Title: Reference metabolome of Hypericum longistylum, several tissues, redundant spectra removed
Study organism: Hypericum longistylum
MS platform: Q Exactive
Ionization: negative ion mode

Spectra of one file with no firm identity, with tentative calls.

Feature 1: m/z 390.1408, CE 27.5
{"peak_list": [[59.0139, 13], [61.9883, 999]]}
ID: Ion formula probably C16H24NO10-.

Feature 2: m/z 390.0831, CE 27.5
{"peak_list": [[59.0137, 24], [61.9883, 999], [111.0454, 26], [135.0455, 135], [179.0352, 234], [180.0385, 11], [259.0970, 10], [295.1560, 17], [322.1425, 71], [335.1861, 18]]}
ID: Ranked ion formulas (unconfirmed): C18H16NO9- (score 0.75, explains 78%); C19H20NO4S2- (score 0.20, explains 78%). If C18H16NO9-: fragment formulas: 179.0352 C9H7O4-, 135.0455 C8H7O2-.

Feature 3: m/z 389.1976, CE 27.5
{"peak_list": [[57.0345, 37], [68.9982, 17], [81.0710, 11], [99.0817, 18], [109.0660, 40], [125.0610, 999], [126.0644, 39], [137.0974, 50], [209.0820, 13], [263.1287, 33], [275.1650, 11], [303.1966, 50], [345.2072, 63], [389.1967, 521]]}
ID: Fragment formulas: 345.2072 C21H29O4-, 303.1966 C19H27O3-, 137.0974 C9H13O-, 125.0610 C7H9O2-, 109.0660 C7H9O-. Ion formula probably C22H29O6-.

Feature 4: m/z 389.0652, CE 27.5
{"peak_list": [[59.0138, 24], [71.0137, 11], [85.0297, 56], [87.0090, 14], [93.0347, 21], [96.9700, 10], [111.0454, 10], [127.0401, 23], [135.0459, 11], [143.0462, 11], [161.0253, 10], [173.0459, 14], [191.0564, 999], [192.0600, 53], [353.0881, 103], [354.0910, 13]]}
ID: Main product ions: 353.0881 C16H17O9-, 191.0564 C7H11O6-, 85.0297 C4H5O2-. Tentatively Chlorogenic Acid, O=C(C=Cc1ccc(O)c(O)c1)OC1CC(O)(C(=O)O)CC(O)C1O (C16H18O9, [M+Cl]-).
Structure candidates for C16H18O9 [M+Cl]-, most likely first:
- Chlorogenic Acid, O=C(C=Cc1ccc(O)c(O)c1)OC1CC(O)(C(=O)O)CC(O)C1O (54%)
- Cryptochlorogenic acid, O=C(C=Cc1ccc(O)c(O)c1)OC1C(O)CC(O)(C(=O)O)CC1O (14%)
- 1-Caffeoylquinic acid, O=C(C=Cc1ccc(O)c(O)c1)OC1(C(=O)O)CC(O)C(O)C(O)C1 (8%)
- O=C(C=Cc1ccc(O)c(O)c1)OC(=O)C1(O)CC(O)C(O)C(O)C1 (7%)
- none of these (17%)

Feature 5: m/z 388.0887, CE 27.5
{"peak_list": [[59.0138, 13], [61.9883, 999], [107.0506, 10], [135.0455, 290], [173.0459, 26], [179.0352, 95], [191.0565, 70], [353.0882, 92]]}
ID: Ranked ion formulas (unconfirmed): C15H18NO11- (score 0.89, explains 89%); C16H22NO6S2- (score 0.10, explains 89%).

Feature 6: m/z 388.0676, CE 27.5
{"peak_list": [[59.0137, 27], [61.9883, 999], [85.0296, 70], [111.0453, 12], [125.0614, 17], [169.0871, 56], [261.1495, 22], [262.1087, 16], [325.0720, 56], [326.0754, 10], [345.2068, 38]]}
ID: Ranked ion formulas (unconfirmed): C18H14NO9- (score 0.75, explains 79%); C19H18NO4S2- (score 0.22, explains 84%). By mass alone: 85.0296 C4H5O2-.

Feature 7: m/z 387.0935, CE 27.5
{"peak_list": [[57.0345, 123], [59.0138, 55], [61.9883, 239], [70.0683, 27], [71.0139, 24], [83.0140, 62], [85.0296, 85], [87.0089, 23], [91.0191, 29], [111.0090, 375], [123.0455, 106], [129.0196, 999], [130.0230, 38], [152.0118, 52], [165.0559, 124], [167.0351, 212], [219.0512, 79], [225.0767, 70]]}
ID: Ion formula probably C16H19O11-.

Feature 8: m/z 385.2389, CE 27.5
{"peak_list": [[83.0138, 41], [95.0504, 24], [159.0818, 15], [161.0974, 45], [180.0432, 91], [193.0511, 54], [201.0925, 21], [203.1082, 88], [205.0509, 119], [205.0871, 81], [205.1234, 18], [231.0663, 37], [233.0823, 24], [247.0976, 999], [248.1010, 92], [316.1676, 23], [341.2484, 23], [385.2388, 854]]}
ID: Likely formula C24H34O4 ([M-H]-, ion C24H33O4-).
